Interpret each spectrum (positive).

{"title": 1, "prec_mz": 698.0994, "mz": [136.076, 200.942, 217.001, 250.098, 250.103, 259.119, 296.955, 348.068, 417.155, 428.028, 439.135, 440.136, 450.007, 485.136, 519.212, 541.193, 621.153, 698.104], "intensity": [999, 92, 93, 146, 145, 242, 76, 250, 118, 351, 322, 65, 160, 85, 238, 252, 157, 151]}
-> Likely multiply charged ion. Another ion of the same compound would help confirm this. Estimated probability 0.90. It comes off at 288 s. Energy setting: 15.

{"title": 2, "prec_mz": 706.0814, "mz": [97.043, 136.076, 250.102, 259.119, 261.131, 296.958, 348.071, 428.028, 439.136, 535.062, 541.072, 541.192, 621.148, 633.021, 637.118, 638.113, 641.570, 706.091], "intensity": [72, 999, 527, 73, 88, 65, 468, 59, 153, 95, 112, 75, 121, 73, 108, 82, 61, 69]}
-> Likely multiply charged ion. Another ion of the same compound would help confirm this. Estimated probability 0.90. It comes off at 288 s. Energy setting: 15.

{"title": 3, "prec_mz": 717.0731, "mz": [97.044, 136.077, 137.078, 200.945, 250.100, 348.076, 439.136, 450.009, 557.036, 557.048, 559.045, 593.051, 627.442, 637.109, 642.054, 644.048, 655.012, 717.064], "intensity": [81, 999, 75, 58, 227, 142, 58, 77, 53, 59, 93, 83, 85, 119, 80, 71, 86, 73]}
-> Likely multiply charged ion. Another ion of the same compound would help confirm this. Estimated probability 0.90. It comes off at 289 s. Energy setting: 15.

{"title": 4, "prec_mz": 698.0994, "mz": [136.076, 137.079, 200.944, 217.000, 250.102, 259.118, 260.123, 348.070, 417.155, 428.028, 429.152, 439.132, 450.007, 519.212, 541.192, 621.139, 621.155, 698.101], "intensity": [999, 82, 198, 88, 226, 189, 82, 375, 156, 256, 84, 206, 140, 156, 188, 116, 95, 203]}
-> Likely multiply charged ion. Another ion of the same compound would help confirm this. Estimated probability 0.90. It comes off at 289 s. Energy setting: 15.

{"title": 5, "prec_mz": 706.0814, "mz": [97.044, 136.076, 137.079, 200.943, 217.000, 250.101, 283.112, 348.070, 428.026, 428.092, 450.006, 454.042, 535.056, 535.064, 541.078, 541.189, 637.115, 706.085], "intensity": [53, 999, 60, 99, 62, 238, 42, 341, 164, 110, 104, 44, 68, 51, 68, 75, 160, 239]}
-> Likely multiply charged ion. Another ion of the same compound would help confirm this. Estimated probability 0.90. It comes off at 289 s. Energy setting: 15.

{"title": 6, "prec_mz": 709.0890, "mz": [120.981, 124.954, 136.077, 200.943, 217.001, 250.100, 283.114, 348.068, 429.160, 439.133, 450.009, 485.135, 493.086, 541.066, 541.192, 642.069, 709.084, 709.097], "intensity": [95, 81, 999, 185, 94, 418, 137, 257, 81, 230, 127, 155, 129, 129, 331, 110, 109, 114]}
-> Likely multiply charged ion. Another ion of the same compound would help confirm this. Estimated probability 0.90. It comes off at 291 s. Energy setting: 15.

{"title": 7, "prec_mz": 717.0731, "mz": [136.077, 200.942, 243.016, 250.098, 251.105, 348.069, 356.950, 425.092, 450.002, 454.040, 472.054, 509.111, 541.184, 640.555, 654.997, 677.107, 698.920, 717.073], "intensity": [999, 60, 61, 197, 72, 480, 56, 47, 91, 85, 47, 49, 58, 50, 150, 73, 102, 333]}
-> Likely multiply charged ion. Another ion of the same compound would help confirm this. Estimated probability 0.90. It comes off at 291 s. Energy setting: 15.

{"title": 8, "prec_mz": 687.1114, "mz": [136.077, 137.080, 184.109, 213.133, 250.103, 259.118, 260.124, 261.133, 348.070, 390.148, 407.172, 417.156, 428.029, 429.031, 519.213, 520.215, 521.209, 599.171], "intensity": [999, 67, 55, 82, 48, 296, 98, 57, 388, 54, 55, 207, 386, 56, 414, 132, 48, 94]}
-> Likely multiply charged ion. Another ion of the same compound would help confirm this. Estimated probability 0.90. It comes off at 291 s. Energy setting: 15.

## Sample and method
Mass spectrometer: Waters SYNAPT G2-S
